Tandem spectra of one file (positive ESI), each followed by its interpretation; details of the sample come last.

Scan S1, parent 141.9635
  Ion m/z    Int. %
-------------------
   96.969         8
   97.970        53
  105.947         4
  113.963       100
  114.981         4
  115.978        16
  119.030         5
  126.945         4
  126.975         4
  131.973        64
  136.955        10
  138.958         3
Likely inorganic or metal-containing ion. Retention time: 726 s.

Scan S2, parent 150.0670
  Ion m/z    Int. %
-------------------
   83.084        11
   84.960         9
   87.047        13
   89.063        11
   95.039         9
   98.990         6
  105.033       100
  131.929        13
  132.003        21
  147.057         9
Ion formula probably C7H8N3O+. A better scan would help confirm this. Retention time: 751 s.

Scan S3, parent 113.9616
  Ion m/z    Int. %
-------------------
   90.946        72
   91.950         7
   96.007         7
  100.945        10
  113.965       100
Likely inorganic or metal-containing ion. Retention time: 778 s.

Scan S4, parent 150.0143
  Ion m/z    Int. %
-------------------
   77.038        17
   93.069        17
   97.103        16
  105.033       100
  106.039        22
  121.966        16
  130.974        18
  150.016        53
By mass alone: 77.038 C6H5+. Retention time: 753 s.

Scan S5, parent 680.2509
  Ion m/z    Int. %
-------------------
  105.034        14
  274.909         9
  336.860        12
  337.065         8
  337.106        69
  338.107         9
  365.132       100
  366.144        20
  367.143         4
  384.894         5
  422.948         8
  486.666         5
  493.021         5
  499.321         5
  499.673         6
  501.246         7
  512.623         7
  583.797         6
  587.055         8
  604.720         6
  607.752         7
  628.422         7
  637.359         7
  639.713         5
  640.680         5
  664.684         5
Ion formula probably C35H35N8O5S+. What was isolated is the M+1 isotope of that ion. Retention time: 734 s.

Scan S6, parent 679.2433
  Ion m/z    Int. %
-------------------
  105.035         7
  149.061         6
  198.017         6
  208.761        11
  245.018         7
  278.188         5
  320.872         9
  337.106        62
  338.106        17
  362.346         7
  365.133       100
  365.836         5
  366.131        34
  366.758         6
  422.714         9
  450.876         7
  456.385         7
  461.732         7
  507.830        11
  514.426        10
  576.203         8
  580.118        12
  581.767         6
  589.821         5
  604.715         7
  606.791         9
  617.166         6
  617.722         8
Ion C35H35N8O5S+, likely [M+H]+ of C35H34N8O5S; structure open. Retention time: 744 s.
Peaks:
- m/z 198.017 C3H8N3O5S+
Candidates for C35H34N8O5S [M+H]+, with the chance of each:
- [C-]#[N+]C(=Cc1cc2c(s1)-c1ccc(N(C)CCOC(=O)NCc3ccc(COc4nc(N)nc5nc[nH]c45)cc3)cc1C2(C)C)C(=O)OC 0.21
- COC(=O)C(C#N)=Cc1cc2c(s1)-c1ccc(N(C)CCOC(=O)NCc3ccc(COc4nc(N)nc5nc[nH]c45)cc3)cc1C2(C)C 0.10
- none of these 0.69

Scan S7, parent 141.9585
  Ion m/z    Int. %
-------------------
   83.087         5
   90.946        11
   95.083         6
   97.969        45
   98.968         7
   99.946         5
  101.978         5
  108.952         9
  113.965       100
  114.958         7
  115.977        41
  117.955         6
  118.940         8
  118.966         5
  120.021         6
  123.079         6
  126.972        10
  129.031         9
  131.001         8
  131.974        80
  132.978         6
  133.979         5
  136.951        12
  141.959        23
Likely inorganic or metal-containing ion. Retention time: 702 s.

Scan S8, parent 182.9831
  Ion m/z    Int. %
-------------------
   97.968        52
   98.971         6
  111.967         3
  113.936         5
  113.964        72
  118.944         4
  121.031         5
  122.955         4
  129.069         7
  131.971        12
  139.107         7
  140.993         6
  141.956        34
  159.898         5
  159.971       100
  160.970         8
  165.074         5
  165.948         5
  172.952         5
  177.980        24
Likely inorganic or metal-containing ion. Retention time: 782 s.

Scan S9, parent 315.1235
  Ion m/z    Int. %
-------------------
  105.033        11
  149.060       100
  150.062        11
[M+H]+ of C18H18O5; probably Diethylene glycol dibenzoate, O=C(OCCOCCOC(=O)c1ccccc1)c1ccccc1 or a near isomer. Retention time: 749 s.
Peaks:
- m/z 105.033 C7H5O+
- m/z 149.060 C9H9O2+
Candidates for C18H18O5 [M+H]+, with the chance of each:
- Diethylene glycol dibenzoate, O=C(OCCOCCOC(=O)c1ccccc1)c1ccccc1 0.42
- none of these 0.58

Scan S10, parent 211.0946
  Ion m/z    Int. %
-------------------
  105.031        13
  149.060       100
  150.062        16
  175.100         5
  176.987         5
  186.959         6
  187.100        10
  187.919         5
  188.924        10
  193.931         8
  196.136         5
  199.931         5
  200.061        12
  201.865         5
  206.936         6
Ion formula probably C9H16NaO4+. A better scan would help confirm this. Retention time: 741 s.

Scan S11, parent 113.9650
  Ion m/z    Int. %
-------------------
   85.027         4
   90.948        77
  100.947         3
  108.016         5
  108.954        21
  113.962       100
Likely inorganic or metal-containing ion. Retention time: 716 s.

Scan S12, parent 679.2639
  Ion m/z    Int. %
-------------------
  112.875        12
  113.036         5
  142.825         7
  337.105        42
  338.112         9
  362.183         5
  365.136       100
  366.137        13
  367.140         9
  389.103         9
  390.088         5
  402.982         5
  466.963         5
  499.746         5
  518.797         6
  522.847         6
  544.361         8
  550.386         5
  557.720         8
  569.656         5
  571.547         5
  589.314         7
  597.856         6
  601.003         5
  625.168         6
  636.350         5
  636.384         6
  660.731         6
Ranked ion formulas (unconfirmed): C39H39N2O9+ 0.12. Retention time: 739 s.

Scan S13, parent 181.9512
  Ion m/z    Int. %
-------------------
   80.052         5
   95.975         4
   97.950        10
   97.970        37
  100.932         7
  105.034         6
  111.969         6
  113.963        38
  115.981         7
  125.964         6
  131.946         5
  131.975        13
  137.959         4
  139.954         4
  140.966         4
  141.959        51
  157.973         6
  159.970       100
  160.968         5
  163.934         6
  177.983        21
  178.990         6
Likely inorganic or metal-containing ion. Retention time: 696 s.

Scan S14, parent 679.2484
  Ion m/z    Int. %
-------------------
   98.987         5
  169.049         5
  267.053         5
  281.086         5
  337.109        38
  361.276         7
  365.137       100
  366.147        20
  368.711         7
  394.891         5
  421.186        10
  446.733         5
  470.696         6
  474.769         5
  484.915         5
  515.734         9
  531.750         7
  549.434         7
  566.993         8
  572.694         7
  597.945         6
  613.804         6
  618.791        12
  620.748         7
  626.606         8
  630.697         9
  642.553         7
Ion formula probably C35H35N8O5S+. A better scan would help confirm this. Retention time: 702 s.
Candidates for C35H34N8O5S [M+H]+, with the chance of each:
- [C-]#[N+]C(=Cc1cc2c(s1)-c1ccc(N(C)CCOC(=O)NCc3ccc(COc4nc(N)nc5nc[nH]c45)cc3)cc1C2(C)C)C(=O)OC 0.20
- COC(=O)C(C#N)=Cc1cc2c(s1)-c1ccc(N(C)CCOC(=O)NCc3ccc(COc4nc(N)nc5nc[nH]c45)cc3)cc1C2(C)C 0.06
- none of these 0.74

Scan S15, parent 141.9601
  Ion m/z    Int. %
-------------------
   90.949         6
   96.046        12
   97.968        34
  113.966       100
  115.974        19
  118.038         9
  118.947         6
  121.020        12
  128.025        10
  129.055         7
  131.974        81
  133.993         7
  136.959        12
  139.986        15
Likely inorganic or metal-containing ion. Retention time: 720 s.

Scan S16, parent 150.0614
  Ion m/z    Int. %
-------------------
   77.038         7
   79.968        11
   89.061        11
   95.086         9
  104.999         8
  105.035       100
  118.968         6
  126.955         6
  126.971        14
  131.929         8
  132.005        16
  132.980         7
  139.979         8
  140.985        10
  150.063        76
No confident match or formula. Retention time: 699 s.

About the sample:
Organism: Homo sapiens
MS platform: maXis
Preparation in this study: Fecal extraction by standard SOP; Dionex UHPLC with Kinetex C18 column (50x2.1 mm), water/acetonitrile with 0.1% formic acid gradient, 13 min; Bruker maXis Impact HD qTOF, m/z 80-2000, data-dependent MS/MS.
Sample metadata: material: feces
Data set: Danone fermentation study
